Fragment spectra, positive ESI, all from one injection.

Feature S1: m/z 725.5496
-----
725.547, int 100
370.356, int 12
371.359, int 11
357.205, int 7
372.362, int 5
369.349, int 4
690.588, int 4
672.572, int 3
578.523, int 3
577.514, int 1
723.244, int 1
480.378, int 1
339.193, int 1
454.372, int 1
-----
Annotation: Ion formula probably C47H74NaO4+. Observed at 474 s.
Fragment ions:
  m/z 725.547 precursor
  m/z 339.193 C20H28NaO3+
Structure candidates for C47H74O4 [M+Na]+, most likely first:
  CCCCCC(O)C=CC1C(=O)C=CC1CC=CCCCC(=O)OC1CCC2(C)C(=CCC3C2CCC2(C)C(C(C)CCCC(C)C)CCC32)C1 0.36
  none of these 0.64

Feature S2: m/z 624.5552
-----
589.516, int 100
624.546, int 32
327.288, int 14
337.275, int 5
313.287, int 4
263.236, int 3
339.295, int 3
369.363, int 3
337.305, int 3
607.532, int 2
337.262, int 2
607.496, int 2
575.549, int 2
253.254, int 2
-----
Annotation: Ion formula C38H74NO5+; adduct and structure open. A better scan would help confirm this. Observed at 477 s.

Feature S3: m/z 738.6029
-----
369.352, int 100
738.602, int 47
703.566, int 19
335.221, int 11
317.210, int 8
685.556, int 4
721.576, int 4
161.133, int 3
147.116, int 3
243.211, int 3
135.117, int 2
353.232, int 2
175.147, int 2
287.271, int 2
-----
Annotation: [M+NH4]+ of C47H76O5; a weak lead is CCCCCC(O)C=CC1C(O)CC(=O)C1CC=CCCCC(=O)OC1CCC2(C)C(=CCC3C2CCC2(C)C(C(C)CCCC(C)C)CCC32)C1 or something close to it. Class: Steroids and steroid derivatives. Observed at 472 s.
Fragment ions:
  m/z 738.602 precursor
  m/z 703.566 C47H75O4+ (loss of H2O + NH3)
  m/z 369.352 C27H45+
  m/z 335.221 C20H31O4+
  m/z 317.210 C20H29O3+
Structure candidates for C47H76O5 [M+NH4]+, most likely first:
  CCCCCC(O)C=CC1C(O)CC(=O)C1CC=CCCCC(=O)OC1CCC2(C)C(=CCC3C2CCC2(C)C(C(C)CCCC(C)C)CCC32)C1 0.30
  none of these 0.70

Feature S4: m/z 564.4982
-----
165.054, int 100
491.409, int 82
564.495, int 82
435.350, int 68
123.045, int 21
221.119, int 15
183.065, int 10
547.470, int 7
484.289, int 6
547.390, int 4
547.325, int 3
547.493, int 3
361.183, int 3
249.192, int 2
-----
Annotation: C35H66NO4+; most likely C35H62O4 as [M+NH4]+. No structure assigned. Class: Fatty Acyls. Observed at 494 s.
Fragment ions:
  m/z 564.495 precursor
  m/z 547.470 C35H63O4+ (loss of NH3)
  m/z 491.409 C31H55O4+ (loss of C4H11N)
  m/z 435.350 C27H47O4+
  m/z 221.119 C13H17O3+
  m/z 183.065 C9H11O4+
  m/z 123.045 C7H7O2+
Structure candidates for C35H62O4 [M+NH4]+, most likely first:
  CCCCCCCCCCCCCCCCCCOC(=O)CCc1cc(C(C)(C)C)c(O)c(C(C)(C)C)c1O (in silico) 0.17
  CCCCCCCCCCCCCCCCCCOC(=O)CCc1c(O)cc(C(C)(C)C)c(O)c1C(C)(C)C 0.06
  CCCCCCCCCCCCCCCCCCOC(=O)CCc1cc(C(C)(C)C)c(OO)c(C(C)(C)C)c1 0.04
  none of these 0.73

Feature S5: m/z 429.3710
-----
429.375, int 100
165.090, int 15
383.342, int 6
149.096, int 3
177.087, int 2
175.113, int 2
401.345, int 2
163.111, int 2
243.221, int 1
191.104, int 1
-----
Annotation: Ion formula C29H49O2+; adduct and structure open. A better scan would help confirm this. Observed at 484 s.

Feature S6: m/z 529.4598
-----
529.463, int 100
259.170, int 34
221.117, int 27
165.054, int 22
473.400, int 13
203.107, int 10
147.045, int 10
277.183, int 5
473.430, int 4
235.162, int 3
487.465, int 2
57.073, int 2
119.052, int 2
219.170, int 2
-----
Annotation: [M+H]+ of C35H60O3; a weak lead is CCCCCCCCCCCCCCCCCCOC(=O)C=Cc1cc(C(C)(C)C)c(O)c(C(C)(C)C)c1 or something close to it. Observed at 505 s.
Fragment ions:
  m/z 529.463 precursor
  m/z 473.400 C31H53O3+ (loss of C4H8)
  m/z 259.170 C17H23O2+
  m/z 221.117 C13H17O3+
  m/z 203.107 C13H15O2+
  m/z 165.054 C9H9O3+
  m/z 147.045 C9H7O2+
Structure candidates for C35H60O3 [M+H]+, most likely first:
  CCCCCCCCCCCCCCCCCCOC(=O)C=Cc1cc(C(C)(C)C)c(O)c(C(C)(C)C)c1 0.67
  none of these 0.33

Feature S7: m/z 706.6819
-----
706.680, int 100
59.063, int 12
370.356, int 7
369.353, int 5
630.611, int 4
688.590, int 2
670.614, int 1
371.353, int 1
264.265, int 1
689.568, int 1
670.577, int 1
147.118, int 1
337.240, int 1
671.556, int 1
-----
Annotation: Low-mass fragments fit 147.118 C11H15+. Observed at 510 s.

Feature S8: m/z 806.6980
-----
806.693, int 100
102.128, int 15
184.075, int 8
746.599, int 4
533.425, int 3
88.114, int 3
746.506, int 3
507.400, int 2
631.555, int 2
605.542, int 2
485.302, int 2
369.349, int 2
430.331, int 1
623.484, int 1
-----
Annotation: Low-mass fragments fit 102.128 C6H16N+. Observed at 516 s.

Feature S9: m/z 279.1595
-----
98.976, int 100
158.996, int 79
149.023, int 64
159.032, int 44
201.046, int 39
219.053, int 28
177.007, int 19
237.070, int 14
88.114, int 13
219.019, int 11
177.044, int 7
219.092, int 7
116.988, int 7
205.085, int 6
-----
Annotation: Reads as calcium adduct ion (CaC10H27N2O4+). Observed at 459 s.

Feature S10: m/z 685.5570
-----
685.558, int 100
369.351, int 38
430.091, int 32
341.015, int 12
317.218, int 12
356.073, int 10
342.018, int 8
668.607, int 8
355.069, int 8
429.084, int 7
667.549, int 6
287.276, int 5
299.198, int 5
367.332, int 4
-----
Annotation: Ion formula probably C47H73O3+. This ion alone may not settle the call. Observed at 490 s.

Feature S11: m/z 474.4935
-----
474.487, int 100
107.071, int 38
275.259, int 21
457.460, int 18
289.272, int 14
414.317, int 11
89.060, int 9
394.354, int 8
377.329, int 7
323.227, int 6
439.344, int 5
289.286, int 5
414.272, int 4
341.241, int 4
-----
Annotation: Low-mass fragments fit 107.071 C4H11O3+, 89.060 C4H9O2+. Observed at 469 s.

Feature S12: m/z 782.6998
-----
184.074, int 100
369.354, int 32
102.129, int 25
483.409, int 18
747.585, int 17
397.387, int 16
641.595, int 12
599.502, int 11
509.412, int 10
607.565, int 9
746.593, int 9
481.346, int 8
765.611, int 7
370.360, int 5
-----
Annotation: Low-mass fragments fit 102.129 C6H16N+. Observed at 516 s.

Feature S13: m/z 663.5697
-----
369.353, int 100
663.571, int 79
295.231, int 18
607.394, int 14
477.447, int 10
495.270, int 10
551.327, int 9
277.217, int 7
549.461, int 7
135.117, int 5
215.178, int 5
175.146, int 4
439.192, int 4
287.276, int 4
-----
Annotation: Ion formula probably C45H75O3+. This ion alone may not settle the call. Observed at 515 s.
Fragment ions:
  m/z 663.571 precursor
  m/z 477.447 C35H57+
  m/z 369.353 C27H45+
  m/z 277.217 C18H29O2+
  m/z 135.117 C10H15+

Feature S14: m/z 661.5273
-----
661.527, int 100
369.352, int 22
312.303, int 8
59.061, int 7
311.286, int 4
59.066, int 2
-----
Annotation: Candidate ion formulas, none certain: C36H74N2O6P+, score 0.22. Low-mass fragments fit 59.061 C2H7N2+. Observed at 495 s.

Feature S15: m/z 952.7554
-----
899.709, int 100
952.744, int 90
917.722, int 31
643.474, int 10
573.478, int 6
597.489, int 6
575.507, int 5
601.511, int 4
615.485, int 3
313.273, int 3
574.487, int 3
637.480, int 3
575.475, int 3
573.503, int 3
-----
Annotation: Ion formula probably C57H103NNaO8+. This ion alone may not settle the call. Observed at 473 s.
Fragment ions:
  m/z 575.507 C37H67O4+

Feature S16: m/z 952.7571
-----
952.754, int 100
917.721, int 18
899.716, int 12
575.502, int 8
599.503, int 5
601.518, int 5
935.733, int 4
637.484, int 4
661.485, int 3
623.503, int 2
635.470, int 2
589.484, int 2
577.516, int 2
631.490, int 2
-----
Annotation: Ion formula probably C57H103NNaO8+. This ion alone may not settle the call. Observed at 507 s.
Fragment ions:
  m/z 952.754 precursor
  m/z 935.733 C57H100NaO8+ (loss of NH3)
  m/z 637.484 C39H66NaO5+
  m/z 631.490 C37H68NaO6+
  m/z 577.516 C35H70NaO4+

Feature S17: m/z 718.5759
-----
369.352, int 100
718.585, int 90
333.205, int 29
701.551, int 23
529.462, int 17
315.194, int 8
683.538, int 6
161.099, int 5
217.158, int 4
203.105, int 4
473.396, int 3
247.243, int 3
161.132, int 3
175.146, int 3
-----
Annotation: Candidate ion formulas, none certain: C42H76N3O6+, score 0.14. Losses from the precursor: NH3 to 701.551. Observed at 508 s.

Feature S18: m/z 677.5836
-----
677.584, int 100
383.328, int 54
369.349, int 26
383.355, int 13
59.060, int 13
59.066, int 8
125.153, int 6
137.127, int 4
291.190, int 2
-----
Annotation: Ion formula probably C41H77N2O5+. This ion alone may not settle the call. Observed at 463 s.
Fragment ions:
  m/z 677.584 precursor
  m/z 383.328 C22H43N2O3+
  m/z 369.349 C22H45N2O2+
  m/z 59.060 C2H7N2+

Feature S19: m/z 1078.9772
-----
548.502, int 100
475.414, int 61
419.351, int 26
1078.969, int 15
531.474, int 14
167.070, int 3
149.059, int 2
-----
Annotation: Ion formula probably C70H128NO6+. This ion alone may not settle the call. Some main peaks are unassigned, so the spectrum may be mixed. Observed at 494 s.

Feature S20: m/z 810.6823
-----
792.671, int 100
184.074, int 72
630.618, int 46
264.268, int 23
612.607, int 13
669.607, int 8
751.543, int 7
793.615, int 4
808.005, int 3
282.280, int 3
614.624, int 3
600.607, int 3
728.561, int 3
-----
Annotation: Losses from the precursor: H2O to 792.671, C6H12O6 to 630.618. Observed at 478 s.

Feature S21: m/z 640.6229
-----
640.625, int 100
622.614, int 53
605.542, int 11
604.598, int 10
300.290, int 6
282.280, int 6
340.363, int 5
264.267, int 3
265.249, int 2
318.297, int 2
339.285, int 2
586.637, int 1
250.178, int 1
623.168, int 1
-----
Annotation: A weak lead: Cer 40:0;O3, C40H81NO4, [M+H]+. Observed at 495 s.
Fragment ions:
  m/z 640.625 precursor
  m/z 622.614 C40H80NO3+ (loss of H2O)
  m/z 300.290 C18H38NO2+
  m/z 282.280 C18H36NO+

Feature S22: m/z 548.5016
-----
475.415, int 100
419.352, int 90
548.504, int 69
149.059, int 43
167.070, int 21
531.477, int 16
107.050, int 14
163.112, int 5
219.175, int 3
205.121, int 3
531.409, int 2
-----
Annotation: Likely Irganox 1076, CCCCCCCCCCCCCCCCCCOC(=O)CCc1cc(C(C)(C)C)c(O)c(C(C)(C)C)c1 or a close isomer (C35H62O3, [M+NH4]+). Class: Fatty Acyls. Observed at 500 s.
Fragment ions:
  m/z 548.504 precursor
  m/z 531.477 C35H63O3+ (loss of NH3)
  m/z 475.415 C31H55O3+ (loss of C4H11N)
  m/z 419.352 C27H47O3+
  m/z 167.070 C9H11O3+
  m/z 163.112 C11H15O+
  m/z 149.059 C9H9O2+
  m/z 107.050 C7H7O+
Structure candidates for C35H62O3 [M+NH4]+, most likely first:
  Irganox 1076, CCCCCCCCCCCCCCCCCCOC(=O)CCc1cc(C(C)(C)C)c(O)c(C(C)(C)C)c1 0.39
  octadecyl 3-(2,3-ditert-butyl-4-hydroxyphenyl)propanoate, CCCCCCCCCCCCCCCCCCOC(=O)CCc1ccc(O)c(C(C)(C)C)c1C(C)(C)C 0.03
  none of these 0.58

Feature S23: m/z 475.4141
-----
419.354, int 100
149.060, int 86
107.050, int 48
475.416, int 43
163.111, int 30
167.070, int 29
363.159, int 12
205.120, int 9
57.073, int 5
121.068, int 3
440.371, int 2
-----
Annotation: [M+H]+ of C31H54O3; a weak lead is octadecyl 3-(3-tert-butyl-4-hydroxyphenyl)propanoate, CCCCCCCCCCCCCCCCCCOC(=O)CCc1ccc(O)c(C(C)(C)C)c1 or something close to it. Class: Fatty Acyls. Observed at 492 s.
Fragment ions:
  m/z 475.416 precursor
  m/z 419.354 C27H47O3+ (loss of C4H8)
  m/z 167.070 C9H11O3+
  m/z 163.111 C11H15O+
  m/z 149.060 C9H9O2+
  m/z 107.050 C7H7O+
Structure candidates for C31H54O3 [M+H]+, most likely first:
  octadecyl 3-(3-tert-butyl-4-hydroxyphenyl)propanoate, CCCCCCCCCCCCCCCCCCOC(=O)CCc1ccc(O)c(C(C)(C)C)c1 0.58
  tetradecyl 3-(3,5-ditert-butyl-4-hydroxyphenyl)propanoate, CCCCCCCCCCCCCCOC(=O)CCc1cc(C(C)(C)C)c(O)c(C(C)(C)C)c1 0.06
  octadecan-2-yl 3-(3-tert-butyl-4-hydroxyphenyl)propanoate, CCCCCCCCCCCCCCCCC(C)OC(=O)CCc1ccc(O)c(C(C)(C)C)c1 0.04
  octadecyl 3-(2-tert-butyl-4-hydroxyphenyl)propanoate, CCCCCCCCCCCCCCCCCCOC(=O)CCc1ccc(O)cc1C(C)(C)C 0.04
  none of these 0.28

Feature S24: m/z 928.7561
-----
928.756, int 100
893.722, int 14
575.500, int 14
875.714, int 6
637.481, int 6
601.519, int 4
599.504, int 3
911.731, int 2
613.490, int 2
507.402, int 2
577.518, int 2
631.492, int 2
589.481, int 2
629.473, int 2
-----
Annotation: C57H102NO8+; most likely C57H98O8 as [M+NH4]+. No structure assigned. Observed at 514 s.
Fragment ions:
  m/z 928.756 precursor
  m/z 911.731 C57H99O8+ (loss of NH3)
  m/z 893.722 C57H97O7+ (loss of H2O + NH3)
  m/z 875.714 C57H95O6+ (loss of 2 H2O + NH3)
  m/z 631.492 C39H67O6+
  m/z 601.519 C39H69O4+
  m/z 599.504 C39H67O4+
  m/z 589.481 C37H65O5+
  m/z 577.518 C37H69O4+

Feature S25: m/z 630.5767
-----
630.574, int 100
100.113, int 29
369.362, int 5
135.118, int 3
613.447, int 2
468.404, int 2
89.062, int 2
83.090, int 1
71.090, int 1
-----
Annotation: Low-mass fragments fit 135.118 C10H15+, 100.113 C6H14N+. Observed at 495 s.

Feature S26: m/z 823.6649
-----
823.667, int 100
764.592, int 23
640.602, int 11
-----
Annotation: Lipid SM 41:1;O2 (C46H93N2O6P, [M+Na]+); chains and positions are not fixed. Observed at 483 s.
Fragment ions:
  m/z 823.667 precursor
  m/z 764.592 C43H84NNaO6P+ (loss of C3H9N)

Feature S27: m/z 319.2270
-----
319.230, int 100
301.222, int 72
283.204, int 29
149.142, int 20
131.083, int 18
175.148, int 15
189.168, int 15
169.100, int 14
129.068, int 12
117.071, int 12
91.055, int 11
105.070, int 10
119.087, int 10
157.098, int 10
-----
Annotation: Ion formula C20H31O3+; adduct and structure open. A better scan would help confirm this. Observed at 515 s.

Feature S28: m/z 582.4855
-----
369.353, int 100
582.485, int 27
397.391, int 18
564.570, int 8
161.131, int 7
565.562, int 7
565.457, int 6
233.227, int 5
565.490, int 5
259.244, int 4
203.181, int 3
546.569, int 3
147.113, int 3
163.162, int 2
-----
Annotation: C38H64NO3+; most likely C38H60O3 as [M+NH4]+. No structure assigned. Observed at 477 s.
Fragment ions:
  m/z 582.485 precursor
  m/z 369.353 C27H45+
  m/z 233.227 C17H29+
Structure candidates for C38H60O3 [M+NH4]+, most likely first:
  CC(C)CCCC(C)C1CCC2C3CC=C4CC(OC(=O)C56CC7CC(CC(C7)C5O)C6)CCC4(C)C3CCC12C (in silico) 0.07
  CCCCCCc1ccc(C(=O)OC2CCC3(C)C(=CCC4C3CCC3(C)C(C(C)CCCC(C)C)CCC43)C2)o1 (in silico) 0.04
  none of these 0.89

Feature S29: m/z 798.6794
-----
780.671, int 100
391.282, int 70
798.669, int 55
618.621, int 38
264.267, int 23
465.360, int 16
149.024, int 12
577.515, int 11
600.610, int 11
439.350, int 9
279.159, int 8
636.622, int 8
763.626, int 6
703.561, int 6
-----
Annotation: C47H92NO8+; most likely C47H91NO8 as [M+H]+. No structure assigned. A better scan would help confirm this. Observed at 493 s.
Fragment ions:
  m/z 780.671 C47H90NO7+ (loss of H2O)
  m/z 618.621 C41H80NO2+
  m/z 600.610 C41H78NO+
  m/z 279.159 C16H23O4+
  m/z 149.024 C8H5O3+

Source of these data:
Sample origin: Rattus norvegicus
Study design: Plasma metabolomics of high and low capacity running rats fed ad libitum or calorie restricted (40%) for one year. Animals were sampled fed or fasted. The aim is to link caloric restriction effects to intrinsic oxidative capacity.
Feeding state: Fast
Genotype: low capacity runner
Method: reversed phase LC-QTOF
Treatment: ad libitum feeding
Material: plasma
Time: 52 weeks of diet
Title: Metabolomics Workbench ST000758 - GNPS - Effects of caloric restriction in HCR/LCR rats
